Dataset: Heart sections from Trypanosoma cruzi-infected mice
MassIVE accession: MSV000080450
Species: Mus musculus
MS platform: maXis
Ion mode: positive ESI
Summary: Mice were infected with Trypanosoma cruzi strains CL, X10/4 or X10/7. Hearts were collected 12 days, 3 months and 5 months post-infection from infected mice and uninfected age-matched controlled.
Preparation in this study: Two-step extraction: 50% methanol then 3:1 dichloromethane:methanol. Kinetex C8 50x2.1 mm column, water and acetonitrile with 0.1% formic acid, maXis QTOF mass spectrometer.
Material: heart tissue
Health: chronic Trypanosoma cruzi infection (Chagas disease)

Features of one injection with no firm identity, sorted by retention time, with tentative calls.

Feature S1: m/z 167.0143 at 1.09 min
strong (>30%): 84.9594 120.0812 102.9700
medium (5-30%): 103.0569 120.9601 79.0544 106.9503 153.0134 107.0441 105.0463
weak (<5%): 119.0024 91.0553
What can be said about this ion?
Probably not a sample metabolite as such: calcium adduct ion, CaC5H7N2O2+. This scan alone may not settle the call. Confidence 0.84.

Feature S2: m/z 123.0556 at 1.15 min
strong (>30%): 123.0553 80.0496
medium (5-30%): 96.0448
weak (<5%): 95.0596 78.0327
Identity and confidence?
Likely Nicotinamide, NC(=O)c1cccnc1 (C6H6N2O, [M+H]+). Confidence 0.88.
Peaks:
78.0327: C5H4N+ loss of CH3NO
80.0496: C5H6N+ loss of HNCO
95.0596: C5H7N2+ loss of CO
96.0448: C5H6NO+ loss of HCN
123.0553: C6H7N2O+ (precursor)
Ranked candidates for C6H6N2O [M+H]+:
Nicotinamide, NC(=O)c1cccnc1, p=88%
something else, p=12%

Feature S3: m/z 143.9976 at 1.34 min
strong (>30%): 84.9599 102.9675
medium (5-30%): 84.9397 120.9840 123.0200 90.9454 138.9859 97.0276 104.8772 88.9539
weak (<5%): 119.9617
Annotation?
Reads as inorganic or metal-containing ion. Confidence 0.80.

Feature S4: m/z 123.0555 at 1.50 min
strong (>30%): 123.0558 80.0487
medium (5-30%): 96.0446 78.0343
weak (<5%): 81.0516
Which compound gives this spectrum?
Likely Nicotinamide, NC(=O)c1cccnc1 (C6H6N2O, [M+H]+). Confidence 0.90.
Peaks:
78.0343: C5H4N+ loss of CH3NO
80.0487: C5H6N+ loss of HNCO
96.0446: C5H6NO+ loss of HCN
123.0558: C6H7N2O+ (precursor)
Ranked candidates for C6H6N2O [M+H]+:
Nicotinamide, NC(=O)c1cccnc1, p=90%
something else, p=10%

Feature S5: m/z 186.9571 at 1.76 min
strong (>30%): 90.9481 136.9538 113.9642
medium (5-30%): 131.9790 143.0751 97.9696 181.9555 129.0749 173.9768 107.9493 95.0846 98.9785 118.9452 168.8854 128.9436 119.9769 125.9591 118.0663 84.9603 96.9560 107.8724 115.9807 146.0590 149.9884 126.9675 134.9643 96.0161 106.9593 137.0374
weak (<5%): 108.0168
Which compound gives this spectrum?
Reads as inorganic or metal-containing ion. This scan alone may not settle the call. Confidence 0.78.

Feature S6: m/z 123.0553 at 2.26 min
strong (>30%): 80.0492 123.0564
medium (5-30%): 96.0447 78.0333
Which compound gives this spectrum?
Likely Nicotinamide, NC(=O)c1cccnc1 (C6H6N2O, [M+H]+). Confidence 0.89.
Peaks:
78.0333: C5H4N+ loss of CH3NO
80.0492: C5H6N+ loss of HNCO
96.0447: C5H6NO+ loss of HCN
123.0564: C6H7N2O+ (precursor)
Ranked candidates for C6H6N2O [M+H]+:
Nicotinamide, NC(=O)c1cccnc1, p=89%
something else, p=11%

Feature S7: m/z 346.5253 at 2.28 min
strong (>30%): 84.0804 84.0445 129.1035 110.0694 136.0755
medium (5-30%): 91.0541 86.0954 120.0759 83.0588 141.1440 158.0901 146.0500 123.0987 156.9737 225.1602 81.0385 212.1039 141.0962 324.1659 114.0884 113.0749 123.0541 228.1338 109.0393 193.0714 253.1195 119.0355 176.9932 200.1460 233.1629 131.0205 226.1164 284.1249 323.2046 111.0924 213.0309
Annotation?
Fragments with one fitting formula: 129.1035 C6H13N2O+, 111.0924 C6H11N2+, 86.0954 C5H12N+, 84.0804 C5H10N+.

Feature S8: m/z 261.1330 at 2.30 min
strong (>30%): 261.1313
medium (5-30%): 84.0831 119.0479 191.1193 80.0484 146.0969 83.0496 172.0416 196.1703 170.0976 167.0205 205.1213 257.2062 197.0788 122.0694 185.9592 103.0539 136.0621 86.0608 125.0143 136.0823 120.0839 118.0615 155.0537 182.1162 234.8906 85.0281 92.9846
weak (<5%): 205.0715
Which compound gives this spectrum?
Neutral losses: C4H8 to 205.0715. Fragments with one fitting formula: 146.0969 C10H12N+, 86.0608 C4H8NO+.

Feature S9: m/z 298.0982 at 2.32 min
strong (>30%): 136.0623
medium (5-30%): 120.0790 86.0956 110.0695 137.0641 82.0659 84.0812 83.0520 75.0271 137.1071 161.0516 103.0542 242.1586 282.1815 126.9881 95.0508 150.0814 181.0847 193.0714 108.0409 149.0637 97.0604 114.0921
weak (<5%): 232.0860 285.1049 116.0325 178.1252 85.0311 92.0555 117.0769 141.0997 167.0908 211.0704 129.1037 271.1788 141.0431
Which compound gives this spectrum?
Tentatively 5'-methylthioadenosine, CSCC1OC(n2cnc3c(N)ncnc32)C(O)C1O or a related isomer (C11H15N5O3S, [M+H]+). Confidence 0.56.
Peaks:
75.0271: C3H7S+
82.0659: C5H8N+
84.0812: C5H10N+
86.0956: C5H12N+
95.0508: C6H7O+
103.0542: C8H7+ loss of C3H9N5O3S
114.0921: C6H12NO+ loss of C5H4N4O2S
129.1037: C6H13N2O+ loss of C5H3N3O2S
136.0623: C5H6N5+ loss of C6H10O3S
137.1071: C8H13N2+ loss of C3H3N3O3S
149.0637: C6H13O2S+ loss of C5H3N5O
193.0714: C8H9N4O2+ loss of C3H7NOS
232.0860: C7H14N5O2S+ loss of C4H2O
Ranked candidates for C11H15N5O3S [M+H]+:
5'-methylthioadenosine, CSCC1OC(n2cnc3c(N)ncnc32)C(O)C1O, p=26%
CSC1C(O)C(CO)OC1n1cnc2c(N)ncnc21, p=3%
something else, p=71%

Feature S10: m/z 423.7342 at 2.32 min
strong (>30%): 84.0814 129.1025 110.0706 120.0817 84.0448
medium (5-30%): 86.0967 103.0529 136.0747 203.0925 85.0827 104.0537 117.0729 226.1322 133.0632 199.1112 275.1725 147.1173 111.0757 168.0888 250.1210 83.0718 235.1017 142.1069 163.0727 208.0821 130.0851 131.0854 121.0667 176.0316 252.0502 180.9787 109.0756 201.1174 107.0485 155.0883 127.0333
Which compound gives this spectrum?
Fragments with one fitting formula: 147.1173 C11H15+, 86.0967 C5H12N+, 84.0814 C5H10N+, 84.0448 C4H6NO+.

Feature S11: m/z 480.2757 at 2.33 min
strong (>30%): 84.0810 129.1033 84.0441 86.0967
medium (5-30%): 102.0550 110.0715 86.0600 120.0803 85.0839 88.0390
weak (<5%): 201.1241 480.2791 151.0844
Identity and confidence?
Fragments with one fitting formula: 102.0550 C4H8NO2+, 88.0390 C3H6NO2+, 86.0967 C5H12N+, 86.0600 C4H8NO+, 84.0810 C5H10N+.

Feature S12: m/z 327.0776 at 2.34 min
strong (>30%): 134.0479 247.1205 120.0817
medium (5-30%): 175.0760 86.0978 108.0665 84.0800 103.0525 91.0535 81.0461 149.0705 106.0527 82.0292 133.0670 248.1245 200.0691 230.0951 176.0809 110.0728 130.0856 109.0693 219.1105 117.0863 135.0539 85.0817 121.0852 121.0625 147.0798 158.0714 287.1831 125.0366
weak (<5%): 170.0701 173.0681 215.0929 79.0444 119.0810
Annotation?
Neutral losses: SO3 to 247.1205. Fragments with one fitting formula: 86.0978 C5H12N+, 84.0800 C5H10N+, 82.0292 C4H4NO+, 81.0461 C4H5N2+.

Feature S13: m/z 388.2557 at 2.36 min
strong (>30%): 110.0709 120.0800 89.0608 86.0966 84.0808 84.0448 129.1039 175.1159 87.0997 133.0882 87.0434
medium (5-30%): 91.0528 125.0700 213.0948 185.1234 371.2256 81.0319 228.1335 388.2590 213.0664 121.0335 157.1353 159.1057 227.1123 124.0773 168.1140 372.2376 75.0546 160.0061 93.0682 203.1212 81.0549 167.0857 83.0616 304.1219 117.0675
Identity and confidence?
Tentative composition C16H38NO9+. This spectrum alone may not be enough to confirm it.

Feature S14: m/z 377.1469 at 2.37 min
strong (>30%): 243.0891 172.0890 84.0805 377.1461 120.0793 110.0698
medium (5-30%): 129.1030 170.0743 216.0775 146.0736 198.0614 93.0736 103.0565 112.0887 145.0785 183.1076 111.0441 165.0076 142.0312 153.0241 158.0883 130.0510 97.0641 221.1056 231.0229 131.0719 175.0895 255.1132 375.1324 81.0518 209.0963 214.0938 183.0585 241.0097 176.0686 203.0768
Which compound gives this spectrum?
Tentatively Riboflavin, Cc1cc2nc3c(=O)[nH]c(=O)nc-3n(CC(O)C(O)C(O)CO)c2cc1C (C17H20N4O6, [M+H]+). Confidence 0.56.
Peaks:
84.0805: C5H10N+
97.0641: C6H9O+
110.0698: C5H8N3+
111.0441: C6H7O2+
120.0793: C8H10N+
129.1030: C6H13N2O+
130.0510: C5H8NO3+
131.0719: C6H11O3+
203.0768: C6H11N4O4+ loss of C11H10O2
209.0963: C15H13O+ loss of C2H8N4O5
216.0775: C11H10N3O2+ loss of C6H11NO4
255.1132: C15H15N2O2+ loss of C2H6N2O4
377.1461: C17H21N4O6+ (precursor)
Ranked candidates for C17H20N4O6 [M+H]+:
Riboflavin, Cc1cc2nc3c(=O)[nH]c(=O)nc-3n(CC(O)C(O)C(O)CO)c2cc1C, p=56%
Cc1ccc2c(nc3c(=O)[nH]c(=O)nc-3n2CC(O)C(O)C(O)CO)c1C, p=11%
something else, p=33%

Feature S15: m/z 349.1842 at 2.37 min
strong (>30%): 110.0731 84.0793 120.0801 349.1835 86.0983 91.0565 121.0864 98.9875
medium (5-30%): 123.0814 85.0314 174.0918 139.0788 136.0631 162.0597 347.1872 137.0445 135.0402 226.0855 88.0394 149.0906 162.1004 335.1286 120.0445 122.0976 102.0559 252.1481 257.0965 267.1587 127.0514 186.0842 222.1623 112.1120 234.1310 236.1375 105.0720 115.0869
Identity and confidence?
Fragments with one fitting formula: 149.0906 C5H13N2O3+, 122.0976 C8H12N+, 115.0869 C5H11N2O+, 112.1120 C7H14N+, 102.0559 C4H8NO2+, 88.0394 C3H6NO2+, 84.0793 C5H10N+.

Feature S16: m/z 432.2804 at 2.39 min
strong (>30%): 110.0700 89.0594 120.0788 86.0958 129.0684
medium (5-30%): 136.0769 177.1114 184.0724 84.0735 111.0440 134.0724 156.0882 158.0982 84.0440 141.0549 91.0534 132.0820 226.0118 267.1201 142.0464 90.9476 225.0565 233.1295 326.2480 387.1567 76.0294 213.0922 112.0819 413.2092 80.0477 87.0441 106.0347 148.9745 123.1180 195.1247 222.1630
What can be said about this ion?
Fragments with one fitting formula: 123.1180 C9H15+, 89.0594 C4H9O2+, 87.0441 C4H7O2+, 86.0958 C5H12N+.
